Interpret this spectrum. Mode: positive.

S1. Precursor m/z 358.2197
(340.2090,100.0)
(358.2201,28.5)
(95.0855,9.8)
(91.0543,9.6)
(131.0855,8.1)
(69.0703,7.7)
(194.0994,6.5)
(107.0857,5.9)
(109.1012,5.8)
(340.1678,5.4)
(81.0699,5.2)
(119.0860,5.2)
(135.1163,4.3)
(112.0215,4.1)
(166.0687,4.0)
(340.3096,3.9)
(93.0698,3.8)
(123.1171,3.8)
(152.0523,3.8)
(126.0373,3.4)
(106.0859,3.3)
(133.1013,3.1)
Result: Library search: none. Ranked ion formulas (unconfirmed): C22H32NOS+, score 0.87. Top candidate: [M+H]+ of C22H31NOS. If C22H32NOS+: main product ions: 340.2090 C22H30NS+, 194.0994 C11H16NS+, 131.0855 C10H11+, 119.0860 C9H11+, 112.0215 C5H6NS+, 109.1012 C8H13+, 107.0857 C8H11+, 95.0855 C7H11+, 91.0543 C7H7+, 81.0699 C6H9+, 69.0703 C5H9+. Mass differences fit H2O to 340.2090. Retention 443 s.

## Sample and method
Source given for the study: environmental samples
MS platform: Q Exactive
Sample: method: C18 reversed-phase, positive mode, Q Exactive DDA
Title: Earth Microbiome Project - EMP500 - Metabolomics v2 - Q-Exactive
